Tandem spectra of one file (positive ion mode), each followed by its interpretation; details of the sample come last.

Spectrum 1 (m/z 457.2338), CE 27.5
161.096 100 C11H13O+
133.101 63 C10H13+
233.128 61 C13H17N2O2+
147.081 51 C10H11O+
119.086 48 C9H11+
457.235 42 C25H33N2O6+ (precursor)
105.070 38 C8H9+
205.134 32 C12H17N2O+
207.102 29 C12H15O3+
122.097 20 C8H12N+
165.091 15 C10H13O2+
99.044 12 C5H7O2+
187.123 8 C12H15N2+
69.034 8 C4H5O+
143.086 7 C11H11+
84.045 7 C4H6NO+
189.091 6 C12H13O2+
69.071 5 C5H9+
93.071 5 C7H9+
173.133 5 C13H17+
128.062 4
251.139 4 C13H19N2O3+
Interpretation: Best ion formula, uncertain: C25H33N2O6+. Estimated probability 0.60.
Structure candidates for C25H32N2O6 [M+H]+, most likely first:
COc1cc2cc(c1)COc1ccccc1NC(=O)C(CCCCCC(=O)NO)OCCC2 (0.17)
COc1ccc(CCNC(=O)COC(=O)CNC(=O)c2ccc(C(C)(C)C)cc2)cc1OC (0.05)
other (0.78)

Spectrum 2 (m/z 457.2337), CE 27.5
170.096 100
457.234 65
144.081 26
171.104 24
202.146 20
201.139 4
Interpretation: Ranked ion formulas (unconfirmed): C25H33N2O6+, score 0.79. If right, neutral C25H32N2O6, [M+H]+. Under C25H33N2O6+: fragment formulas: 201.139 C13H17N2+, 170.096 C12H12N+, 144.081 C10H10N+. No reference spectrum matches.

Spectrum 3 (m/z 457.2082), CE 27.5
457.208 100 C23H29N4O6+ (precursor)
72.082 31 C4H10N+
114.103 27 C5H12N3+
163.039 25 C9H7O3+
325.071 24 C18H13O6+
398.160 17 C22H24NO6+ loss of CH5N3
285.076 14 C16H13O5+
337.070 14
288.123 12 C16H18NO4+
379.082 12
217.049 10 C12H9O4+
351.087 9
175.039 7 C10H7O3+
307.060 6
70.066 6 C4H8N+
397.176 6 C22H25N2O5+ loss of CH4N2O
115.087 6 C5H11N2O+
295.061 5 C17H11O5+
439.101 5
97.077 5 C5H9N2+
409.090 4
440.181 4 C23H26N3O6+ loss of NH3
Interpretation: C23H29N4O6+; most likely C23H28N4O6 as [M+H]+. No structure assigned. Estimated probability 0.72.

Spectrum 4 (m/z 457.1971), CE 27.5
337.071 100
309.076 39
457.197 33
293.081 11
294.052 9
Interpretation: C24H29N2O7+; most likely C24H28N2O7 as [M+H]+. No structure assigned. Some main peaks are unassigned, so the spectrum may be mixed.

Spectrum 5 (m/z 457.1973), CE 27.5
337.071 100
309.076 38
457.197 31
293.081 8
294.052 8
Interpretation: C24H29N2O7+; most likely C24H28N2O7 as [M+H]+. No structure assigned. Some main peaks are unassigned, so the spectrum may be mixed.

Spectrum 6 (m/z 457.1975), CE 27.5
457.197 100 C24H29N2O7+ (precursor)
337.071 89
369.097 70 C20H17O7+ loss of C4H12N2
177.055 41 C10H9O3+
309.076 32 C18H13O5+
195.065 30 C10H11O4+
277.050 25
176.047 23 C10H8O3+•
208.073 20 C11H12O4+•
191.035 19 C10H7O4+
163.039 18 C9H7O3+
249.054 18 C16H9O3+
186.092 17 C12H12NO+
137.060 16 C8H9O2+
175.039 16 C10H7O3+
167.070 15 C9H11O3+
173.023 15
281.082 13 C17H13O4+
294.052 13
164.047 13 C9H8O3+•
147.044 12 C9H7O2+
161.023 11 C9H5O3+
Interpretation: C24H29N2O7+; most likely C24H28N2O7 as [M+H]+. No structure assigned. Estimated probability 0.78.

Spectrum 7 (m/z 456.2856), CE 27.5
86.097 100 C5H12N+
456.286 61 C26H38N3O4+ (precursor)
97.065 30 C6H9O+
202.123 26 C13H16NO+
190.123 13 C12H16NO+
134.060 13 C8H8NO+
208.133 12 C12H18NO2+
249.159 12
321.218 12 C18H29N2O3+
343.201 9 C20H27N2O3+
200.107 8 C13H14NO+
113.108 7 C6H13N2+
69.071 7 C5H9+
229.134 6 C14H17N2O+
141.102 5 C7H13N2O+
84.081 5 C5H10N+
136.076 5 C8H10NO+
428.290 5
230.118 5 C14H16NO2+
Interpretation: Tentatively CC(C)C=CC(=O)NC1C(=O)NC(CC(C)C)C(=O)NC=Cc2ccc(cc2)OC1C(C)C or a related isomer (C26H37N3O4, [M+H]+). Estimated probability 0.51.
Structure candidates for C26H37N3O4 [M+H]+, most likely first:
CC(C)C=CC(=O)NC1C(=O)NC(CC(C)C)C(=O)NC=Cc2ccc(cc2)OC1C(C)C (0.18)
CCC(C)C1NC(=O)C(NC(=O)C=CC(C)C)C(C(C)C)Oc2ccc(cc2)C=CNC1=O (in silico) (0.04)
other (0.78)

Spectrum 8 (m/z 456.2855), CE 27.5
97.065 100 C6H9O+
456.286 100 C26H38N3O4+ (precursor)
86.097 90 C5H12N+
136.076 53 C8H10NO+
208.133 52 C12H18NO2+
249.160 25 C14H21N2O2+
69.071 20 C5H9+
180.138 11 C11H18NO+
84.081 10 C5H10N+
197.165 9 C11H21N2O+
152.144 9 C10H18N+
138.092 7 C8H12NO+
Interpretation: Tentatively CC(C)C=CC(=O)NC1C(=O)NC(CC(C)C)C(=O)NC=Cc2ccc(cc2)OC1C(C)C or a related isomer (C26H37N3O4, [M+H]+). Class: Carboxylic acids and derivatives. Estimated probability 0.51.
Structure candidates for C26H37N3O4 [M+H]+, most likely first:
CC(C)C=CC(=O)NC1C(=O)NC(CC(C)C)C(=O)NC=Cc2ccc(cc2)OC1C(C)C (0.18)
CCC(C)C1NC(=O)C(NC(=O)C=CC(C)C)C(C(C)C)Oc2ccc(cc2)C=CNC1=O (in silico) (0.04)
other (0.78)

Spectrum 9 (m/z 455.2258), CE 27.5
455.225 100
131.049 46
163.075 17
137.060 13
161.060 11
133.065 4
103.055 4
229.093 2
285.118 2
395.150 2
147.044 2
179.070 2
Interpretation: Ranked ion formulas (unconfirmed): C21H36NaO9+, score 0.53. If right, neutral C21H36O9, [M+Na]+. Under C21H36NaO9+: assigned ions: 285.118 C10H21O9+, 229.093 C7H17O8+, 179.070 C10H11O3+, 163.075 C10H11O2+, 161.060 C10H9O2+, 147.044 C9H7O2+, 137.060 C8H9O2+, 133.065 C9H9O+, 131.049 C9H7O+, 103.055 C8H7+. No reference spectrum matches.

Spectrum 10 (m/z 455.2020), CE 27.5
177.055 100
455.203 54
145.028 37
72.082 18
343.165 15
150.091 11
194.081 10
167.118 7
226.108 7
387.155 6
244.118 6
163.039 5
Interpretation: By mass alone: 167.118 C9H15N2O+, 150.091 C9H12NO+. Ranked ion formulas (unconfirmed): C21H31N2O9+, score 0.47. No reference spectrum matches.

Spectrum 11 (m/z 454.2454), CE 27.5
422.219 100 C23H28N5O3+ loss of CH4O
292.097 47 C18H14NO3+
278.081 30 C17H12NO3+
114.103 25 C5H12N3+
331.144 24 C21H19N2O2+
157.109 22 C6H13N4O+
390.192 18 C22H24N5O2+ loss of C2H8O2
373.166 16 C22H21N4O2+ loss of C2H11NO2
277.098 15 C17H13N2O2+
454.245 13 C24H32N5O4+ (precursor)
405.192 9 C23H25N4O3+ loss of CH7NO
192.066 8 C10H10NO3+
330.160 8 C21H20N3O+
72.082 8 C4H10N+
231.160 8
250.086 7
160.087 6 C9H10N3+
70.066 6 C4H8N+
Interpretation: C24H32N5O4+; most likely C24H31N5O4 as [M+H]+. No structure assigned. Estimated probability 0.80.

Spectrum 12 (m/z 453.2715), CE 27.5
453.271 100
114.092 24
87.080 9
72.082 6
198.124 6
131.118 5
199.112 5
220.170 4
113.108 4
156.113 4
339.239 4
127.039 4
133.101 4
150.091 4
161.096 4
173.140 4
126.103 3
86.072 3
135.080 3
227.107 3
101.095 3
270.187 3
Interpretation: By mass alone: 173.140 C7H17N4O+, 156.113 C7H14N3O+, 150.091 C9H12NO+, 135.080 C9H11O+, 133.101 C10H13+, 131.118 C6H15N2O+, 127.039 C6H7O3+, 126.103 C6H12N3+, 114.092 C6H12NO+, 113.108 C6H13N2+. Ranked ion formulas (unconfirmed): C22H37N4O6+, score 0.11. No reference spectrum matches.

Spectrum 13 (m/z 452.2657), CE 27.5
170.096 100 C12H12N+
452.266 66 C25H34N5O3+ (precursor)
144.081 26 C10H10N+
171.104 25 C12H13N+•
202.146 17 C13H18N2+•
201.139 8 C13H17N2+
Interpretation: Best ion formula, uncertain: C25H34N5O3+. Estimated probability 0.77.

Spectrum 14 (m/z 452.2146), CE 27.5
452.214 100 C20H30N5O7+ (precursor)
114.103 37 C5H12N3+
262.071 29 C13H12NO5+
72.082 18 C4H10N+
434.203 9 C20H28N5O6+ loss of H2O
388.174 7 C19H24N4O5+•
375.155 6 C19H23N2O6+ loss of CH7N3O
220.061 6 C11H10NO4+
304.081 5 C13H12N4O5+•
234.076 5 C12H12NO4+
115.087 4 C5H11N2O+
70.066 4 C4H8N+
417.176 4
420.189 4 C19H26N5O6+ loss of CH4O
97.077 3 C5H9N2+
244.060 3 C13H10NO4+
276.086 3 C14H14NO5+
248.054 3
170.096 3 C12H12N+
162.055 3 C9H8NO2+
272.057 2
343.130 2 C18H19N2O5+
Interpretation: Best ion formula, uncertain: C20H30N5O7+. Estimated probability 0.65.

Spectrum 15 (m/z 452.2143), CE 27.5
120.081 100 C8H10N+
74.061 57 C3H8NO+
434.203 55 C20H28N5O6+ loss of H2O
168.077 53 C7H10N3O2+
166.086 52 C9H12NO2+
140.082 47 C6H10N3O+
84.045 45 C4H6NO+
452.212 43 C20H30N5O7+ (precursor)
105.071 29 C8H9+
83.061 27 C4H7N2+
417.178 24 C20H25N4O6+ loss of H2O + NH3
130.065 22 C9H8N+
287.134 19
169.061 18 C7H9N2O3+
186.089 17
122.097 16 C8H12N+
267.134 15 C13H19N2O4+
113.071 15 C5H9N2O+
141.066 15 C6H9N2O2+
101.071 15 C4H9N2O+
58.066 13 C3H8N+
269.125 12 C11H17N4O4+
Interpretation: Best ion formula, uncertain: C20H30N5O7+. Estimated probability 0.88.

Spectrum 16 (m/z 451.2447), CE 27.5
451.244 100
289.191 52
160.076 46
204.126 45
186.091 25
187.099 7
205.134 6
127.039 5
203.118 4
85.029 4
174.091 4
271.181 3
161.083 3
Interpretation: Precursor loses C6H10O5 to 289.191. By mass alone: 127.039 C6H7O3+. Ranked ion formulas (unconfirmed): C23H35N2O7+, score 0.21. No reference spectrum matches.

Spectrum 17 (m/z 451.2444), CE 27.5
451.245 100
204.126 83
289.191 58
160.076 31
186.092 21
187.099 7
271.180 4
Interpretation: Precursor loses C6H10O5 to 289.191. Ranked ion formulas (unconfirmed): C23H35N2O7+, score 0.47. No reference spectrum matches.

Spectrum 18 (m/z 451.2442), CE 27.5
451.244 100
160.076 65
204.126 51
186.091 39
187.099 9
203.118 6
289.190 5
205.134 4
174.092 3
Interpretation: Ranked ion formulas (unconfirmed): C23H35N2O7+, score 0.53. Under C23H35N2O7+: assigned ions: 205.134 C12H17N2O+, 203.118 C12H15N2O+, 186.091 C12H12NO+, 174.092 C11H12NO+, 160.076 C10H10NO+. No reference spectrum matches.

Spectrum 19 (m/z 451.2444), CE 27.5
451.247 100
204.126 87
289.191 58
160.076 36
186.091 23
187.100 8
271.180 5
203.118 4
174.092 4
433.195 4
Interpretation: Precursor loses C6H10O5 to 289.191. Ranked ion formulas (unconfirmed): C23H35N2O7+, score 0.56. Under C23H35N2O7+: main product ions: 289.191 C17H25N2O2+, 271.180 C17H23N2O+, 203.118 C12H15N2O+, 186.091 C12H12NO+, 174.092 C11H12NO+, 160.076 C10H10NO+. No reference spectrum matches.

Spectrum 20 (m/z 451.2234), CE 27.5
451.223 100 C26H31N2O5+ (precursor)
187.099 13 C12H13NO+•
286.144 13 C17H20NO3+
176.107 12 C11H14NO+
144.081 12 C10H10N+
120.081 9 C8H10N+
158.097 6 C11H12N+
174.091 6 C11H12NO+
258.148 6
186.091 5 C12H12NO+
198.128 5 C14H16N+
240.138 4 C16H18NO+
242.154 4 C16H20NO+
172.075 4 C11H10NO+
177.115 4 C11H15NO+•
132.081 4 C9H10N+
196.112 3 C14H14N+
146.097 3 C10H12N+
212.143 3
214.123 3 C14H16NO+
200.107 3 C13H14NO+
268.133 3
Interpretation: Best ion formula, uncertain: C26H31N2O5+. Estimated probability 0.58.

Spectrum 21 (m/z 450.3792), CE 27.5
450.379 100 C24H52NO6+ (precursor)
344.316 88 C20H42NO3+
70.066 10 C4H8N+
176.129 9 C8H18NO3+
190.144 8 C9H20NO3+
114.092 7 C6H12NO+
238.253 6 C16H32N+
89.061 5
84.081 5 C5H10N+
86.097 4 C5H12N+
212.237 4 C14H30N+
Interpretation: Tentatively CCCCCCCCCCCCN(CCOCCOCCO)CCOCCOCCO or a related isomer (C24H51NO6, [M+H]+). Class: Organonitrogen compounds. Estimated probability 0.64.
Structure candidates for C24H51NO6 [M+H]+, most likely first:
CCCCCCCCCCCCN(CCOCCOCCO)CCOCCOCCO (0.64)
other (0.36)

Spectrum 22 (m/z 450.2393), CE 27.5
450.240 100 C26H32N3O4+ (precursor)
160.076 88 C10H10NO+
186.092 54 C12H12NO+
204.126 41 C12H16N2O+•
187.099 11 C12H13NO+•
203.118 9 C12H15N2O+
170.097 6 C12H12N+
161.083 4
72.082 4 C4H10N+
188.095 4
Interpretation: Best ion formula, uncertain: C26H32N3O4+. Estimated probability 0.76.

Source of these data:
Study organism: Selaginella moellendorffii
Acquired on: Q Exactive
Dataset: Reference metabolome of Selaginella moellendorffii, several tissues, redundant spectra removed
